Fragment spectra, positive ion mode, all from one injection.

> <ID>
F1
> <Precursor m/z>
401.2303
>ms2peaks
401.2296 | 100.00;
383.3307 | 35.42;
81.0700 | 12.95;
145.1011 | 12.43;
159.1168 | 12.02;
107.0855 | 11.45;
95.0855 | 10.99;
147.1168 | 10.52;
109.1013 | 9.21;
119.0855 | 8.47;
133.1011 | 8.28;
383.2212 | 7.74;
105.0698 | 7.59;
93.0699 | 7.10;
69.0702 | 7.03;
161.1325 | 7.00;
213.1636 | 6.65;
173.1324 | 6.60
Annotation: By mass alone: 173.1324 C13H17+, 161.1325 C12H17+, 159.1168 C12H15+, 147.1168 C11H15+, 145.1011 C11H13+, 133.1011 C10H13+, 119.0855 C9H11+, 109.1013 C8H13+, 107.0855 C8H11+, 105.0698 C8H9+, 95.0855 C7H11+, 93.0699 C7H9+, 81.0700 C6H9+, 69.0702 C5H9+. No confident formula. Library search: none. It comes off at 310 s.

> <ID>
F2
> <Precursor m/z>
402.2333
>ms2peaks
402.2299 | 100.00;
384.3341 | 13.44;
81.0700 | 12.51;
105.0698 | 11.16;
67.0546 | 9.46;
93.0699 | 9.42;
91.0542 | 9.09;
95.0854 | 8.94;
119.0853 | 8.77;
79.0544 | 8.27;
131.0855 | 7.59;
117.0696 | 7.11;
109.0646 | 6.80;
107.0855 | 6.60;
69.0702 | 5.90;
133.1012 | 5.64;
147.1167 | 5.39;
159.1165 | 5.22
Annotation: By mass alone: 159.1165 C12H15+, 147.1167 C11H15+, 133.1012 C10H13+, 131.0855 C10H11+, 119.0853 C9H11+, 117.0696 C9H9+, 109.0646 C7H9O+, 107.0855 C8H11+, 105.0698 C8H9+, 95.0854 C7H11+, 93.0699 C7H9+, 91.0542 C7H7+, 81.0700 C6H9+, 79.0544 C6H7+, 69.0702 C5H9+, 67.0546 C5H7+. No confident formula. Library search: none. It comes off at 313 s.

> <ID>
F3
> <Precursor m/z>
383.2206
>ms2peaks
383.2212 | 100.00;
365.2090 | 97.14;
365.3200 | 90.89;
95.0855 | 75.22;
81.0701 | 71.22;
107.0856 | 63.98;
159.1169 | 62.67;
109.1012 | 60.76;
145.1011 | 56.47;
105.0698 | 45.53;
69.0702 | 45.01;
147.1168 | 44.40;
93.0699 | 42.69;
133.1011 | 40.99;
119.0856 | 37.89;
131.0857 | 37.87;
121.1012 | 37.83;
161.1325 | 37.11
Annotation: Tentative composition C24H31O4+. It comes off at 315 s.
Fragment ions: m/z 383.2212 C24H31O4+ precursor; m/z 161.1325 C12H17+; m/z 159.1169 C12H15+; m/z 147.1168 C11H15+; m/z 145.1011 C11H13+; m/z 133.1011 C10H13+; m/z 131.0857 C10H11+; m/z 121.1012 C9H13+; m/z 119.0856 C9H11+; m/z 109.1012 C8H13+; m/z 107.0856 C8H11+; m/z 105.0698 C8H9+; m/z 95.0855 C7H11+; m/z 93.0699 C7H9+; m/z 81.0701 C6H9+; m/z 69.0702 C5H9+

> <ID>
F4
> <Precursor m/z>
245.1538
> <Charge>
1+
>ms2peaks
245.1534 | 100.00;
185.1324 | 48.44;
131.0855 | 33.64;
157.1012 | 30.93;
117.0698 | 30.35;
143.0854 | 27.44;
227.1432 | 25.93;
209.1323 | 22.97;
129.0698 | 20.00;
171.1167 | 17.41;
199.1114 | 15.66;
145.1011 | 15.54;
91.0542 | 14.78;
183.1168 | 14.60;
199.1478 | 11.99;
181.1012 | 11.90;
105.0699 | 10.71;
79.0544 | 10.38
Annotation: Losses from the precursor: H2O to 227.1432, 2 H2O to 209.1323, C2H6O to 199.1114, C2H4O2 to 185.1324. By mass alone: 171.1167 C13H15+, 157.1012 C12H13+, 145.1011 C11H13+, 143.0854 C11H11+, 131.0855 C10H11+, 129.0698 C10H9+, 117.0698 C9H9+, 105.0699 C8H9+, 91.0542 C7H7+, 79.0544 C6H7+. No confident formula. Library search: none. It comes off at 318 s.

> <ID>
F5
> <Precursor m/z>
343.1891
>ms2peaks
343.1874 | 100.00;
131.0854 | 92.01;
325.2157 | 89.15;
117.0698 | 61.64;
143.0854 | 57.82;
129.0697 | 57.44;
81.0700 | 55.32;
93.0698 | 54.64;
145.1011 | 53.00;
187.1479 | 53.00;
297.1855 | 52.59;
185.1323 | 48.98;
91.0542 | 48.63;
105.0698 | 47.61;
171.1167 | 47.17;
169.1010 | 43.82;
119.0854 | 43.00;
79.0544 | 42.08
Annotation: By mass alone: 171.1167 C13H15+, 169.1010 C13H13+, 145.1011 C11H13+, 143.0854 C11H11+, 131.0854 C10H11+, 129.0697 C10H9+, 119.0854 C9H11+, 117.0698 C9H9+, 105.0698 C8H9+, 93.0698 C7H9+, 91.0542 C7H7+, 81.0700 C6H9+, 79.0544 C6H7+. No confident formula. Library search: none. It comes off at 320 s.

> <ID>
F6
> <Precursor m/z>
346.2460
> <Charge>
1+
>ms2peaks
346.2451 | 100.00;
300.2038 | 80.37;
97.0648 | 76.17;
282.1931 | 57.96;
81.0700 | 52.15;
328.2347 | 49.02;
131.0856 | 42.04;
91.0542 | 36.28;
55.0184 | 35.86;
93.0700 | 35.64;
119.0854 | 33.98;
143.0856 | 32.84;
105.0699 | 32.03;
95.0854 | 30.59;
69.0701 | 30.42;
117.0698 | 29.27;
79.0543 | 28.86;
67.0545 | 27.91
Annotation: Tentative composition C22H33O3+. What was isolated is the M+1 isotope of that ion. It comes off at 322 s.

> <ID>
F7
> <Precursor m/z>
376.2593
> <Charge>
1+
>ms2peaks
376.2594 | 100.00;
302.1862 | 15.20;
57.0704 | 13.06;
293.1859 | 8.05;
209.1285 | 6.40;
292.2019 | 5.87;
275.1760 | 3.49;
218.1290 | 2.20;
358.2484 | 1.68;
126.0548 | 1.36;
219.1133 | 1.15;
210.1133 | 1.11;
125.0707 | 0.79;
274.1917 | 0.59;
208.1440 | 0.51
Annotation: [M+H]+ of C21H33N3O3, probably CC(C)(C)C(=O)Nc1cc(NC(=O)C(C)(C)C)cc(NC(=O)C(C)(C)C)c1. Class: Benzene and substituted derivatives. It comes off at 322 s.
Fragment ions: m/z 376.2594 C21H34N3O3+ precursor; m/z 358.2484 C21H32N3O2+ (loss of H2O); m/z 302.1862 C17H24N3O2+ (loss of C4H10O); m/z 293.1859 C16H25N2O3+ (loss of C5H9N); m/z 292.2019 C16H26N3O2+ from *Nc1cc(NC(=O)C(C)(C)C)cc(NC(=O)C(C)(C)C)c1; m/z 275.1760 C16H23N2O2+ from *c1cc(NC(=O)C(C)(C)C)cc(NC(=O)C(C)(C)C)c1; m/z 219.1133 C12H15N2O2+; m/z 218.1290 C12H16N3O+; m/z 210.1133 C11H16NO3+; m/z 209.1285 C11H17N2O2+; m/z 126.0548 C6H8NO2+; m/z 125.0707 C6H9N2O+; m/z 57.0704 C4H9+ from *C(C)(C)C
Candidates for C21H33N3O3 [M+H]+, with the chance of each: CC(C)(C)C(=O)Nc1cc(NC(=O)C(C)(C)C)cc(NC(=O)C(C)(C)C)c1, p=75%; not listed, p=25%

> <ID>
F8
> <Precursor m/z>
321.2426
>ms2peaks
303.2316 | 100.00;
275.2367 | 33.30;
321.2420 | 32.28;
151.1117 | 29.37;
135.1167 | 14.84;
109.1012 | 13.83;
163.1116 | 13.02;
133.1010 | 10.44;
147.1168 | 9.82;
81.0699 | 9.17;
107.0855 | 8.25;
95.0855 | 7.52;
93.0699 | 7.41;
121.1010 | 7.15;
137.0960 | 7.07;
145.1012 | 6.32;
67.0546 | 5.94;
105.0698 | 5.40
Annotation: [M+H]+ of C20H32O3; a weak lead is 12,15-Epoxy-13,14-dimethyloctadeca-12,14,16-trienoic acid, CC=Cc1oc(CCCCCCCCCCC(=O)O)c(C)c1C or something close to it. It comes off at 324 s.
Fragment ions: m/z 321.2420 C20H33O3+ precursor; m/z 303.2316 C20H31O2+ (loss of H2O); m/z 275.2367 C19H31O+ (loss of CH2O2); m/z 163.1116 C11H15O+; m/z 151.1117 C10H15O+; m/z 147.1168 C11H15+; m/z 145.1012 C11H13+; m/z 137.0960 C9H13O+; m/z 135.1167 C10H15+; m/z 133.1010 C10H13+; m/z 121.1010 C9H13+; m/z 109.1012 C8H13+; m/z 107.0855 C8H11+; m/z 105.0698 C8H9+; m/z 95.0855 C7H11+; m/z 93.0699 C7H9+; m/z 81.0699 C6H9+; m/z 67.0546 C5H7+
Candidates for C20H32O3 [M+H]+, with the chance of each: 12,15-Epoxy-13,14-dimethyloctadeca-12,14,16-trienoic acid, CC=Cc1oc(CCCCCCCCCCC(=O)O)c(C)c1C, p=57%; 6-Oxocativic acid, CC1=CC(=O)C2C(C)(C)CCCC2(C)C1CCC(C)CC(=O)O, p=6%; not listed, p=37%

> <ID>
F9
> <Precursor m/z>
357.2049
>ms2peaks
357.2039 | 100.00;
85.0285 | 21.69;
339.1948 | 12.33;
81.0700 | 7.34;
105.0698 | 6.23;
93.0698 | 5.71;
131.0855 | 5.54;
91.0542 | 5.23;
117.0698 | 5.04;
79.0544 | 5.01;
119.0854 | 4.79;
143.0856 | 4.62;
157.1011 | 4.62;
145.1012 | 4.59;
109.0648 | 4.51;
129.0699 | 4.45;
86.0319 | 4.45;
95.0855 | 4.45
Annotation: Tentative composition C22H29O4+. This scan alone may not settle the call. It comes off at 324 s.
Fragment ions: m/z 357.2039 C22H29O4+ precursor; m/z 339.1948 C22H27O3+ (loss of H2O); m/z 157.1011 C12H13+; m/z 145.1012 C11H13+; m/z 143.0856 C11H11+; m/z 131.0855 C10H11+; m/z 129.0699 C10H9+; m/z 119.0854 C9H11+; m/z 117.0698 C9H9+; m/z 109.0648 C7H9O+; m/z 105.0698 C8H9+; m/z 95.0855 C7H11+; m/z 93.0698 C7H9+; m/z 91.0542 C7H7+; m/z 85.0285 C4H5O2+; m/z 81.0700 C6H9+; m/z 79.0544 C6H7+

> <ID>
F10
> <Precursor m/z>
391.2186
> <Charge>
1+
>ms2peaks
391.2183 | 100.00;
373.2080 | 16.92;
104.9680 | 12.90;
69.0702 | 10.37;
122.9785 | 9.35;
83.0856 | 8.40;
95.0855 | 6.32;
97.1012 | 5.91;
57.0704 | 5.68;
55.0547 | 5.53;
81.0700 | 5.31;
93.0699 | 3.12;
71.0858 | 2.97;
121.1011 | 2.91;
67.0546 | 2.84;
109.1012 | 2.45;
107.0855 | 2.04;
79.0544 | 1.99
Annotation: Losses from the precursor: H2O to 373.2080. By mass alone: 121.1011 C9H13+, 109.1012 C8H13+, 107.0855 C8H11+, 97.1012 C7H13+, 95.0855 C7H11+, 93.0699 C7H9+, 83.0856 C6H11+, 81.0700 C6H9+, 79.0544 C6H7+, 71.0858 C5H11+, 69.0702 C5H9+, 67.0546 C5H7+, 57.0704 C4H9+, 55.0547 C4H7+. No confident formula. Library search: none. It comes off at 326 s.

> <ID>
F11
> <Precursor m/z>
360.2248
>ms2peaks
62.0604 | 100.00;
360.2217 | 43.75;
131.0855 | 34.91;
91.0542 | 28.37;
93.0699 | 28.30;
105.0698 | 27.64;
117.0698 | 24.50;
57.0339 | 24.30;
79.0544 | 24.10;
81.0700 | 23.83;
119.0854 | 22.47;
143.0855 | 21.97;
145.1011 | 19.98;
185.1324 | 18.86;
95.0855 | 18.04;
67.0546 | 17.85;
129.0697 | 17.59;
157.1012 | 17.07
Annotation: Likely formula C22H30O4 ([M+H]+, ion C22H31O4+). What was isolated is the M+1 isotope of that ion. It comes off at 327 s.

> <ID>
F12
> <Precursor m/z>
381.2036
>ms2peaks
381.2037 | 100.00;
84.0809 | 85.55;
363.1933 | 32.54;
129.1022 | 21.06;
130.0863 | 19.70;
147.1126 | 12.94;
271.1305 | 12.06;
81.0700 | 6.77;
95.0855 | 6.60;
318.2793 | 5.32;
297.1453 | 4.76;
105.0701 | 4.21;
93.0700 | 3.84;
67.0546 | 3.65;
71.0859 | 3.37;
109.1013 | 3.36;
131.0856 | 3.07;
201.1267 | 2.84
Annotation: Losses from the precursor: H2O to 363.1933. Formula candidates: C20H25N6O2+, score 0.72. The first would be C20H24N6O2 as [M+H]+. Under C20H25N6O2+: peaks explained: 363.1933 C20H23N6O+, 297.1453 C15H17N6O+, 271.1305 C13H15N6O+, 147.1126 C6H15N2O2+, 130.0863 C6H12NO2+, 129.1022 C6H13N2O+, 105.0701 C8H9+, 95.0855 C7H11+, 93.0700 C7H9+, 84.0809 C5H10N+, 81.0700 C6H9+, 67.0546 C5H7+. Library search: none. It comes off at 328 s.

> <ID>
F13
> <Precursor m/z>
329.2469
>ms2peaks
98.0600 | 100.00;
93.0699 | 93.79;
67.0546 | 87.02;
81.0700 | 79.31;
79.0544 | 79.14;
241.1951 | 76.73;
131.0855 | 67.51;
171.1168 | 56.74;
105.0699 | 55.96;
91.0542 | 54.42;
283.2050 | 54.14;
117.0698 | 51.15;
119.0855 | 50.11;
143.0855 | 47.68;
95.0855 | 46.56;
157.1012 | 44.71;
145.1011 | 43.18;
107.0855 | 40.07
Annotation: Tentative composition C22H33O2+. It comes off at 329 s.
Fragment ions: m/z 283.2050 C20H27O+ (loss of C2H6O); m/z 241.1951 C18H25+ (loss of C4H8O2); m/z 171.1168 C13H15+; m/z 157.1012 C12H13+; m/z 145.1011 C11H13+; m/z 143.0855 C11H11+; m/z 131.0855 C10H11+; m/z 119.0855 C9H11+; m/z 117.0698 C9H9+; m/z 107.0855 C8H11+; m/z 105.0699 C8H9+; m/z 95.0855 C7H11+; m/z 93.0699 C7H9+; m/z 91.0542 C7H7+; m/z 81.0700 C6H9+; m/z 79.0544 C6H7+; m/z 67.0546 C5H7+

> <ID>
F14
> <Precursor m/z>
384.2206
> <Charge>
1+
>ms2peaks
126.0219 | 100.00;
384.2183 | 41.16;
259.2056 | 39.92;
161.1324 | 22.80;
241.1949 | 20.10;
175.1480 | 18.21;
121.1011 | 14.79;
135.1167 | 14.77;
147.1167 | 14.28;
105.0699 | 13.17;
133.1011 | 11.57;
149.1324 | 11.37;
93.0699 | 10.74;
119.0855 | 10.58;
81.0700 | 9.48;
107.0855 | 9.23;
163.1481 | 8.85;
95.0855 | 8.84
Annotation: Tentatively the lipid FA 18:4 amide of taurine (C20H33NO4S, [M+H]+). It comes off at 330 s.
Fragment ions: m/z 384.2183 C20H34NO4S+ precursor; m/z 259.2056 C18H27O+; m/z 241.1949 C18H25+; m/z 175.1480 C13H19+; m/z 163.1481 C12H19+; m/z 161.1324 C12H17+; m/z 149.1324 C11H17+; m/z 147.1167 C11H15+; m/z 135.1167 C10H15+; m/z 133.1011 C10H13+; m/z 126.0219 C2H8NO3S+; m/z 121.1011 C9H13+; m/z 119.0855 C9H11+; m/z 107.0855 C8H11+; m/z 105.0699 C8H9+; m/z 95.0855 C7H11+; m/z 93.0699 C7H9+; m/z 81.0700 C6H9+

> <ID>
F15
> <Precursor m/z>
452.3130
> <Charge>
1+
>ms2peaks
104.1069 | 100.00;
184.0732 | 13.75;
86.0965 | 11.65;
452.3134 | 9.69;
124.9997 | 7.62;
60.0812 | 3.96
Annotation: Likely formula C22H46NO6P ([M+H]+, ion C22H47NO6P+). It comes off at 332 s.
Fragment ions: m/z 452.3134 C22H47NO6P+ precursor; m/z 184.0732 C5H15NO4P+; m/z 124.9997 C2H6O4P+; m/z 104.1069 C5H14NO+; m/z 86.0965 C5H12N+

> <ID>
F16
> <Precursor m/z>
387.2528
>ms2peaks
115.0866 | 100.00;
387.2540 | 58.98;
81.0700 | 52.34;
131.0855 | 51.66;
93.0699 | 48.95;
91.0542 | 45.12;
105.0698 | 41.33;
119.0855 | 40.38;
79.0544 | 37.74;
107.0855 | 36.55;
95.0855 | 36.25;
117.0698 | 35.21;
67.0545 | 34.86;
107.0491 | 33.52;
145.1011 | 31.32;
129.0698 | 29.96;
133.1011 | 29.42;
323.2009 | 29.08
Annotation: By mass alone: 145.1011 C11H13+, 133.1011 C10H13+, 131.0855 C10H11+, 129.0698 C10H9+, 119.0855 C9H11+, 117.0698 C9H9+, 115.0866 C5H11N2O+, 107.0855 C8H11+, 107.0491 C7H7O+, 105.0698 C8H9+, 95.0855 C7H11+, 93.0699 C7H9+, 91.0542 C7H7+, 81.0700 C6H9+, 79.0544 C6H7+, 67.0545 C5H7+. No confident formula. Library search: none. It comes off at 333 s.

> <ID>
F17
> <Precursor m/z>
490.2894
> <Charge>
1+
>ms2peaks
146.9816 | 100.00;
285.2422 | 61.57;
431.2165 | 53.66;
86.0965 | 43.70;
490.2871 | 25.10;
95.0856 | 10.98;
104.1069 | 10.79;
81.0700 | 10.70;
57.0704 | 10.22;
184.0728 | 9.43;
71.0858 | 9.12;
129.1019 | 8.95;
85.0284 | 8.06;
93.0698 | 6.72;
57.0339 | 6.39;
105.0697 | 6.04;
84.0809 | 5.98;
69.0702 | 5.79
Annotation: Tentatively the lipid LPC 14:0 (C22H46NO7P, [M+Na]+). It comes off at 334 s.
Fragment ions: m/z 490.2871 C22H46NNaO7P+ precursor; m/z 431.2165 C19H37NaO7P+ (loss of C3H9N); m/z 285.2422 C17H33O3+; m/z 146.9816 C2H5NaO4P+; m/z 105.0697 C8H9+; m/z 104.1069 C5H14NO+; m/z 95.0856 C7H11+; m/z 93.0698 C7H9+; m/z 86.0965 C5H12N+; m/z 85.0284 C4H5O2+; m/z 84.0809 C5H10N+; m/z 81.0700 C6H9+; m/z 71.0858 C5H11+; m/z 69.0702 C5H9+; m/z 57.0704 C4H9+; m/z 57.0339 C3H5O+

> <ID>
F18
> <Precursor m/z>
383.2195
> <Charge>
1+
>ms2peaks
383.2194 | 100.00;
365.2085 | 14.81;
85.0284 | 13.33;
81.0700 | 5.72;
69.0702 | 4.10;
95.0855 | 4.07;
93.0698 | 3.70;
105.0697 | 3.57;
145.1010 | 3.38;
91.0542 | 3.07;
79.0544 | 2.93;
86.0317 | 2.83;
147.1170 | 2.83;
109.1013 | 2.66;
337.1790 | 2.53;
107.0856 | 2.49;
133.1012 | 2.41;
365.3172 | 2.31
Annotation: Tentatively Iloprost, CC#CCC(C)C(O)C=CC1C(O)CC2CC(=CCCCC(=O)O)CC21 (C22H32O4, [M+Na]+). It comes off at 338 s.
Fragment ions: m/z 383.2194 C22H32NaO4+ precursor; m/z 365.2085 C22H30NaO3+ (loss of H2O); m/z 147.1170 C11H15+; m/z 145.1010 C11H13+; m/z 133.1012 C10H13+; m/z 109.1013 C8H13+; m/z 107.0856 C8H11+; m/z 105.0697 C8H9+; m/z 95.0855 C7H11+; m/z 93.0698 C7H9+; m/z 91.0542 C7H7+; m/z 85.0284 C4H5O2+; m/z 81.0700 C6H9+; m/z 79.0544 C6H7+; m/z 69.0702 C5H9+
Candidates for C22H32O4 [M+Na]+, with the chance of each: Iloprost, CC#CCC(C)C(O)C=CC1C(O)CC2CC(=CCCCC(=O)O)CC21, p=53%; O=C(O)CCC=CC1=CC2CC(O)C(C=CC(O)C3CCCCC3)C2C1, p=3%; not listed, p=44%

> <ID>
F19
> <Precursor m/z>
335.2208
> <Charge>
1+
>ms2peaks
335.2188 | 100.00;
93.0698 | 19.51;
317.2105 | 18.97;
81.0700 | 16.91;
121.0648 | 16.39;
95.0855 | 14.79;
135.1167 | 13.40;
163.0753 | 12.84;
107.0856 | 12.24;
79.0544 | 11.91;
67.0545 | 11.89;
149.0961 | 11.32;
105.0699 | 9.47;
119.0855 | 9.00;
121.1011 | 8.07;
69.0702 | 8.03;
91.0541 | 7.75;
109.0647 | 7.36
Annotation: Tentative composition C18H32NaO4+. It comes off at 339 s.
Fragment ions: m/z 335.2188 C18H32NaO4+ precursor; m/z 163.0753 C10H11O2+; m/z 149.0961 C10H13O+; m/z 135.1167 C10H15+; m/z 121.1011 C9H13+; m/z 121.0648 C8H9O+; m/z 119.0855 C9H11+; m/z 109.0647 C7H9O+; m/z 107.0856 C8H11+; m/z 105.0699 C8H9+; m/z 95.0855 C7H11+; m/z 93.0698 C7H9+; m/z 91.0541 C7H7+; m/z 81.0700 C6H9+; m/z 79.0544 C6H7+; m/z 69.0702 C5H9+; m/z 67.0545 C5H7+

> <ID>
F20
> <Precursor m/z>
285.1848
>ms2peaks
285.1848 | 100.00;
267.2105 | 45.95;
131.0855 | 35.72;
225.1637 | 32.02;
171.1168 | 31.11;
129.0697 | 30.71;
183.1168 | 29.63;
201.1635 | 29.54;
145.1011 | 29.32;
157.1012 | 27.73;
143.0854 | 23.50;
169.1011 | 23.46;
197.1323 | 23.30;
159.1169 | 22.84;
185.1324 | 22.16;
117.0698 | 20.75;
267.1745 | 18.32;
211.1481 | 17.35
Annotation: Ion formula C19H25O2+; adduct and structure open. It comes off at 342 s.
Fragment ions: m/z 285.1848 C19H25O2+ precursor; m/z 267.1745 C19H23O+ (loss of H2O); m/z 225.1637 C17H21+ (loss of C2H4O2); m/z 211.1481 C16H19+ (loss of C3H6O2); m/z 201.1635 C15H21+ (loss of C4H4O2); m/z 197.1323 C15H17+ (loss of C4H8O2); m/z 185.1324 C14H17+; m/z 183.1168 C14H15+; m/z 171.1168 C13H15+; m/z 169.1011 C13H13+; m/z 159.1169 C12H15+; m/z 157.1012 C12H13+; m/z 145.1011 C11H13+; m/z 143.0854 C11H11+; m/z 131.0855 C10H11+; m/z 129.0697 C10H9+; m/z 117.0698 C9H9+

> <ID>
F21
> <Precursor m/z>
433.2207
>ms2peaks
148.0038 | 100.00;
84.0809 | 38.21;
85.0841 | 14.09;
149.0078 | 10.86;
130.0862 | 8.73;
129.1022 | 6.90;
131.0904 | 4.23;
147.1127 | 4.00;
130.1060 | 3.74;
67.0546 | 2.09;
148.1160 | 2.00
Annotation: By mass alone: 130.0862 C6H12NO2+, 129.1022 C6H13N2O+, 84.0809 C5H10N+. No confident formula. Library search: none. It comes off at 343 s.

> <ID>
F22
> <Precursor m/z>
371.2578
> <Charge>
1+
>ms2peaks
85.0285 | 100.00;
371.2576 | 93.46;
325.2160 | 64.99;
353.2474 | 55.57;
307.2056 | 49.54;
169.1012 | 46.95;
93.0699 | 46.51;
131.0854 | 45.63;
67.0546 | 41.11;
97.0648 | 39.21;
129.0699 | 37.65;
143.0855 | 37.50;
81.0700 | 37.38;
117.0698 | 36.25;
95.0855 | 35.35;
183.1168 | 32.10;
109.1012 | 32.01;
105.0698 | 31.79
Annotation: Tentatively the lipid FA 22:6;O2 ethyl ester (C24H36O4, [M+H-H2O]+). It comes off at 345 s.
Fragment ions: m/z 371.2576 C24H35O3+ precursor; m/z 353.2474 C24H33O2+ (loss of H2O); m/z 325.2160 C22H29O2+ (loss of C2H6O); m/z 307.2056 C22H27O+ (loss of C2H8O2); m/z 183.1168 C14H15+; m/z 169.1012 C13H13+; m/z 143.0855 C11H11+; m/z 131.0854 C10H11+; m/z 129.0699 C10H9+; m/z 117.0698 C9H9+; m/z 109.1012 C8H13+; m/z 105.0698 C8H9+; m/z 97.0648 C6H9O+; m/z 95.0855 C7H11+; m/z 93.0699 C7H9+; m/z 85.0285 C4H5O2+; m/z 81.0700 C6H9+; m/z 67.0546 C5H7+

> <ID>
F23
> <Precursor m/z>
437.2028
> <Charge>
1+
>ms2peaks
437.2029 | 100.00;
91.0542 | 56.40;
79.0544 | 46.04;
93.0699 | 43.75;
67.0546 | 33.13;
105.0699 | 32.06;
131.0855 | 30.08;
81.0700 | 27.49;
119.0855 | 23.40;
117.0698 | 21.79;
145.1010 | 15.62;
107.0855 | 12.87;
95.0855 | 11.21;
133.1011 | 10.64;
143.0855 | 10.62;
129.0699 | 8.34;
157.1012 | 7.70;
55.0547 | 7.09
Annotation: By mass alone: 157.1012 C12H13+, 145.1010 C11H13+, 143.0855 C11H11+, 133.1011 C10H13+, 131.0855 C10H11+, 129.0699 C10H9+, 119.0855 C9H11+, 117.0698 C9H9+, 107.0855 C8H11+, 105.0699 C8H9+, 95.0855 C7H11+, 93.0699 C7H9+, 91.0542 C7H7+, 81.0700 C6H9+, 79.0544 C6H7+, 67.0546 C5H7+, 55.0547 C4H7+. Formula candidates: C19H33O11+, score 0.41. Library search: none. It comes off at 346 s.

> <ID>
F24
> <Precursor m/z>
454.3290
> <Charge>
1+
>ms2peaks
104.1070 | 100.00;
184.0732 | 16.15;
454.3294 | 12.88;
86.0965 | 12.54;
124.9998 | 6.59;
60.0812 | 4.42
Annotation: Likely the lipid LPC O-14:0 (C22H48NO6P, [M+H]+). It comes off at 347 s.
Fragment ions: m/z 454.3294 C22H49NO6P+ precursor; m/z 184.0732 C5H15NO4P+; m/z 124.9998 C2H6O4P+; m/z 104.1070 C5H14NO+; m/z 86.0965 C5H12N+; m/z 60.0812 C3H10N+

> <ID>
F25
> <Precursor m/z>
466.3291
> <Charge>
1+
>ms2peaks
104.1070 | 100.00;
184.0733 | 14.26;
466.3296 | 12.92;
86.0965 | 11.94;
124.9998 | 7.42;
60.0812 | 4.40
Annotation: Tentatively the lipid LPC O-15:1 (C23H48NO6P, [M+H]+). It comes off at 347 s.
Fragment ions: m/z 466.3296 C23H49NO6P+ precursor; m/z 184.0733 C5H15NO4P+; m/z 124.9998 C2H6O4P+; m/z 104.1070 C5H14NO+; m/z 86.0965 C5H12N+; m/z 60.0812 C3H10N+

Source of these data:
Source given for the study: environmental samples
MS platform: Q Exactive
Method: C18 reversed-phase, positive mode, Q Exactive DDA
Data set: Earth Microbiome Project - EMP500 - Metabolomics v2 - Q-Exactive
